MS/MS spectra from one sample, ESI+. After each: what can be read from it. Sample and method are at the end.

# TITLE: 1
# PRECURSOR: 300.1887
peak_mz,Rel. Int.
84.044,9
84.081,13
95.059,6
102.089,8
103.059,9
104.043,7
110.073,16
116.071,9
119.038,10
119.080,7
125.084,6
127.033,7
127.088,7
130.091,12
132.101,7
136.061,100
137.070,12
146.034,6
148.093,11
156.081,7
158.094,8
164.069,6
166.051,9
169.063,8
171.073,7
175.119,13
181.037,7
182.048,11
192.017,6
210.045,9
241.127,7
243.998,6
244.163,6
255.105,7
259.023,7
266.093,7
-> Fragments with one fitting formula: 84.081 C5H10N+, 84.044 C4H6NO+. No formula scored well. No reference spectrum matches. tR 162 s.

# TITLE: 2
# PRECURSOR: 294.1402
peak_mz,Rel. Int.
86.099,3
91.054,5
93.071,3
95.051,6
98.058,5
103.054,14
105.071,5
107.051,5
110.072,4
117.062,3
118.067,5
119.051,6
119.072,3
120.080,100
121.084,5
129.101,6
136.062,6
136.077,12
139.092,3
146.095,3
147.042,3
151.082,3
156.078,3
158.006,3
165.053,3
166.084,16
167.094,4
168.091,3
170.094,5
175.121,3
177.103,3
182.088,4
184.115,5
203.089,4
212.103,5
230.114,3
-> Fragments with one fitting formula: 120.080 C8H10N+. Possible markers: 120.080 (phenylalanine immonium). No formula scored well. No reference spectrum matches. tR 159 s.

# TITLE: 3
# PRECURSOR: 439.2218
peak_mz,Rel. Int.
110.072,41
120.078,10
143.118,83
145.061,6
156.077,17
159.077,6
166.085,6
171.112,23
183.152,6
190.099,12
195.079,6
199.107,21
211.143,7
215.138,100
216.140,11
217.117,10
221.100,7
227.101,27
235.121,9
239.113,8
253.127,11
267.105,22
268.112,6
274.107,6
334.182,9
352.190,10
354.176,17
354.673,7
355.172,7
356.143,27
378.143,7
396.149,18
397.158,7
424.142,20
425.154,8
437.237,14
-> Fragments with one fitting formula: 145.061 C5H9N2O3+, 143.118 C7H15N2O+. No formula scored well. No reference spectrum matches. tR 163 s.

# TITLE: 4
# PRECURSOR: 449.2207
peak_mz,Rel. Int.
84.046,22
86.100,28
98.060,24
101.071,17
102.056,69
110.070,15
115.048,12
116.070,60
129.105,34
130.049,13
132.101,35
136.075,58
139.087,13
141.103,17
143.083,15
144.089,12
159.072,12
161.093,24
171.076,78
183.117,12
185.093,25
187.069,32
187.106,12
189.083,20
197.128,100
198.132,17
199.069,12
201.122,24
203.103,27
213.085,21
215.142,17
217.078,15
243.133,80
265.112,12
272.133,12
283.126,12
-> C18H33N4O9+; most likely C18H32N4O9 as [M+H]+. No structure assigned. tR 158 s.
Chance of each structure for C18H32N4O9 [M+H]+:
CC(C)CC(NC(=O)C(CCC(=O)O)NC(=O)C(NC(=O)C(N)CO)C(C)O)C(=O)O (in silico), p=0.11
CCC(C)C(NC(=O)C(CCC(=O)O)NC(=O)C(NC(=O)C(N)CO)C(C)O)C(=O)O (in silico), p=0.05
other, p=0.84
Peaks:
272.133 = C9H22NO8+
243.133 = C11H19N2O4+
215.142 = C15H19O+
203.103 = C8H15N2O4+
197.128 = C10H17N2O2+
187.106 = C8H15N2O3+
183.117 = C14H15+
171.076 = C7H11N2O3+
161.093 = C6H13N2O3+
141.103 = C7H13N2O+
139.087 = C7H11N2O+
136.075 = C8H10NO+
130.049 = C5H8NO3+
116.070 = C5H10NO2+
110.070 = C5H8N3+
102.056 = C4H8NO2+
101.071 = C4H9N2O+
98.060 = C5H8NO+

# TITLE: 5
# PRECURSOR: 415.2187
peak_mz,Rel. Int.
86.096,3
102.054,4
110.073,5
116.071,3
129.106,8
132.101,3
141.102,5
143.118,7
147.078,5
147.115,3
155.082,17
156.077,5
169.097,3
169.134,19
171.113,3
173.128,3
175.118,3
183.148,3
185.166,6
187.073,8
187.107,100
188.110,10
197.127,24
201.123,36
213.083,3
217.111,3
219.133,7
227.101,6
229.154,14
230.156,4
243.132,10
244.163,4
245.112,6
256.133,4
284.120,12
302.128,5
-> Fragments with one fitting formula: 169.134 C9H17N2O+, 155.082 C7H11N2O2+, 143.118 C7H15N2O+. No formula scored well. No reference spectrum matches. tR 163 s.

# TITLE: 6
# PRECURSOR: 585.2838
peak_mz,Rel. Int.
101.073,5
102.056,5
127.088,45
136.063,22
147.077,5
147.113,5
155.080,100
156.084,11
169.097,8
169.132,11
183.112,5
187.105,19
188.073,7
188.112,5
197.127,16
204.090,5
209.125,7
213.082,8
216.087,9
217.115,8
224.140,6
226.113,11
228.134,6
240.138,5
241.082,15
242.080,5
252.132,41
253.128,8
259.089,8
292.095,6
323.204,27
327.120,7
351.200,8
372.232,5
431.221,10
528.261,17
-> Best ion formula, uncertain: C25H41N6O10+. This scan alone may not settle the call. tR 154 s.
Chance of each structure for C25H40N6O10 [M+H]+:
CC(C)C(NC(=O)C1CCCN1C(=O)C1CCCN1C(=O)CN)C(=O)NC(CO)C(=O)NC(CCC(=O)O)C(=O)O (in silico), p=0.12
other, p=0.88
Peaks:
351.200 = C16H31O8+
323.204 = C11H27N6O5+
253.128 = C10H21O7+
240.138 = C16H18NO+
228.134 = C10H18N3O3+
226.113 = C5H16N5O5+
224.140 = C11H18N3O2+
213.082 = C4H13N4O6+
209.125 = C6H17N4O4+
197.127 = C8H15N5O+•
183.112 = C9H15N2O2+
169.132 = C9H17N2O+
169.097 = C8H13N2O2+
155.080 = C7H11N2O2+
147.113 = C6H15N2O2+
136.063 = C7H8N2O+•

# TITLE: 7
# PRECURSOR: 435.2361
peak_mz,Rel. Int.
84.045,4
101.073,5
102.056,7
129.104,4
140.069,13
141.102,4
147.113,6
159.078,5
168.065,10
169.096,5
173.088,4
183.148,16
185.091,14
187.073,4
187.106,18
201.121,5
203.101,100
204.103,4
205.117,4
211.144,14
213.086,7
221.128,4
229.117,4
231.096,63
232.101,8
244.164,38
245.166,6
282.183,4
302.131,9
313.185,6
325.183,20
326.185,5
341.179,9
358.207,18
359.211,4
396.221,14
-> Probably not a sample metabolite as such: magnesium adduct ion, MgC15H38N3O8Na+. tR 162 s.

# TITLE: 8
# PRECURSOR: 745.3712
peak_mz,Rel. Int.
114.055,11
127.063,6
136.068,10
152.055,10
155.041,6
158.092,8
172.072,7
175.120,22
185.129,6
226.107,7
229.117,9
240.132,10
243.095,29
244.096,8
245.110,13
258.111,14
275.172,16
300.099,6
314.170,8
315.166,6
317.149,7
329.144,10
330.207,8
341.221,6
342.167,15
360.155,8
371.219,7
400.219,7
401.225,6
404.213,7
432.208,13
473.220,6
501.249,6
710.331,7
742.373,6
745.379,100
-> Fragments with one fitting formula: 158.092 C6H12N3O2+, 114.055 C5H8NO2+. No formula scored well. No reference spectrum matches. tR 154 s.

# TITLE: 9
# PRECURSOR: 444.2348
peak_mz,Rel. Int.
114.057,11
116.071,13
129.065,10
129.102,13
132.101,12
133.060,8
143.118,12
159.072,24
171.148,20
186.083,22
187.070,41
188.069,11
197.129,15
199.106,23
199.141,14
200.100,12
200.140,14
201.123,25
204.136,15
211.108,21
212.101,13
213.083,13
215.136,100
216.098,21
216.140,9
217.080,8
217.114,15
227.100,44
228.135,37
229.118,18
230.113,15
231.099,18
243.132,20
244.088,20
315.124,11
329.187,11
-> Fragments with one fitting formula: 143.118 C7H15N2O+, 129.102 C6H13N2O+, 129.065 C5H9N2O2+. No formula scored well. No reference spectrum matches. tR 161 s.

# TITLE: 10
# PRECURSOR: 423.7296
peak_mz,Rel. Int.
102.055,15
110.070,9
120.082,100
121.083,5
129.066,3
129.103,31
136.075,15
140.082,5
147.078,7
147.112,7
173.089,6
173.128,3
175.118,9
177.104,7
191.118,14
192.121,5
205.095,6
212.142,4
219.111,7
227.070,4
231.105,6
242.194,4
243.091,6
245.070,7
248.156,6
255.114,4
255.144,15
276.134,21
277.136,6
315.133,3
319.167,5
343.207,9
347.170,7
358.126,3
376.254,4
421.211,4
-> Fragments with one fitting formula: 136.075 C8H10NO+, 129.103 C6H13N2O+, 110.070 C5H8N3+, 102.055 C4H8NO2+. No formula scored well. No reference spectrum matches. tR 160 s.

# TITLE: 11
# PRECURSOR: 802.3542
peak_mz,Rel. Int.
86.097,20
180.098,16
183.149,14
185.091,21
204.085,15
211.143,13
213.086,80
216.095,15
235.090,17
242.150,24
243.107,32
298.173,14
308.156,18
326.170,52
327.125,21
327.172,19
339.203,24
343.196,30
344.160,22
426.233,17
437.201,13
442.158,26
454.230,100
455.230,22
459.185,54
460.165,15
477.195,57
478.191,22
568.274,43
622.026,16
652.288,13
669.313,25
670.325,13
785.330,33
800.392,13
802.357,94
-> Losses from the precursor: NH3 to 785.330. Fragments with one fitting formula: 86.097 C5H12N+. Possible markers: 86.097 (leucine or isoleucine immonium). No formula scored well. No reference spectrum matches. tR 156 s.

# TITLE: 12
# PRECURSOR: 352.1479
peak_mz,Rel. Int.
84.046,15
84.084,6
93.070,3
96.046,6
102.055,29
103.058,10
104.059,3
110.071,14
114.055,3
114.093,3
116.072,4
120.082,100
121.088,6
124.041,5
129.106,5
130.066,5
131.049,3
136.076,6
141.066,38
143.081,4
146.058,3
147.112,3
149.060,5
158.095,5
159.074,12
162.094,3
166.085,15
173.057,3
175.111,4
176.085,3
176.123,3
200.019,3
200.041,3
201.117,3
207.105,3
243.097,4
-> The ion is C16H22N3O6+. tR 161 s.

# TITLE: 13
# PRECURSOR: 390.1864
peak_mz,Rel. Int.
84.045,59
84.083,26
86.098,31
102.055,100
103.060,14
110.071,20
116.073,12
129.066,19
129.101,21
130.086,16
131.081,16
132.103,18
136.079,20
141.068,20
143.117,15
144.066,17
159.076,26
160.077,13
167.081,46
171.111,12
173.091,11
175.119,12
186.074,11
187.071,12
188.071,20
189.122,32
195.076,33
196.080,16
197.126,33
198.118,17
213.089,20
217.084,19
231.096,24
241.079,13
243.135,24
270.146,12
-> Best ion formula, uncertain: C15H33ClNO8+. This spectrum alone may not be enough to confirm it. tR 155 s.

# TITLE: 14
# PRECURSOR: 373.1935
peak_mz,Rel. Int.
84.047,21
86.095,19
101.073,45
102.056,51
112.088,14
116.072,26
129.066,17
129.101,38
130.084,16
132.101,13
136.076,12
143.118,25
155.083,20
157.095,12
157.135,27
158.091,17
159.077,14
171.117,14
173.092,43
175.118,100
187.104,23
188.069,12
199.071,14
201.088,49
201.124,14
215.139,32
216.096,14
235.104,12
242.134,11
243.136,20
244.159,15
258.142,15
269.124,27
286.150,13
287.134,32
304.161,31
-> Best ion formula, uncertain: C17H29N2O7+. Another ion of the same compound would help confirm this. tR 154 s.

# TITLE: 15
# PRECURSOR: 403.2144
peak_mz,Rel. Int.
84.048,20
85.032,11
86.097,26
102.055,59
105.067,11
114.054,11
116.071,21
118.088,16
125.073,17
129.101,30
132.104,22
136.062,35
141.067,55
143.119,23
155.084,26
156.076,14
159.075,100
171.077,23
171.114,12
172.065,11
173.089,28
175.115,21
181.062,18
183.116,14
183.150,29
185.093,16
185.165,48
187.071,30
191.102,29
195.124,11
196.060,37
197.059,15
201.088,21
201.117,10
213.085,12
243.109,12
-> Best ion formula, uncertain: C17H31N4O7+. This scan alone may not settle the call. tR 155 s.
Peaks:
243.109 = C9H15N4O4+
197.059 = C13H9O2+
196.060 = C9H10NO4+
195.124 = C9H15N4O+
191.102 = C7H15N2O4+
187.071 = C7H11N2O4+
185.165 = C10H21N2O+
185.093 = C11H11N3+•
183.116 = C14H15+
181.062 = C11H7N3+•
159.075 = C6H11N2O3+
156.076 = C6H10N3O2+
143.119 = C7H15N2O+
129.101 = C6H13N2O+
116.071 = C5H10NO2+
102.055 = C4H8NO2+
86.097 = C5H12N+

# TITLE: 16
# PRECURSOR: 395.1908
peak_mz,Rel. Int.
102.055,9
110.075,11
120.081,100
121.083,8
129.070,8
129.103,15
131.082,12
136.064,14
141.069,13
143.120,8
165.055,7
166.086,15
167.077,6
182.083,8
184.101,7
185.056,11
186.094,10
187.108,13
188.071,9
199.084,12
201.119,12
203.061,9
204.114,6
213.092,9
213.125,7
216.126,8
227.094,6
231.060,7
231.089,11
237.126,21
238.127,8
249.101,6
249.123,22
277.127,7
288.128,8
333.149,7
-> Best ion formula, uncertain: C21H28N2NaO4+. tR 159 s.
Peaks:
237.126 = C17H17O+
231.089 = C14H12N2Na+
213.125 = C13H18NaO+
199.084 = C10H12N2NaO+
187.108 = C8H15N2O3+
185.056 = C7H9N2O4+
166.086 = C9H12NO2+
165.055 = C9H9O3+
129.103 = C6H13N2O+
129.070 = C10H9+
120.081 = C8H10N+
102.055 = C4H8NO2+

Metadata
Species: Mus musculus
Acquired on: maXis 4G
Study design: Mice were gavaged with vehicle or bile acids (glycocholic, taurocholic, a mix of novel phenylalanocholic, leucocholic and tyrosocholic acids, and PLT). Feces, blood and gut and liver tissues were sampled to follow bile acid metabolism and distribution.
Extract: methanol-water (7:3)
Material: ileum
Treatment: vehicle
Study: Bile acids gavage experiment
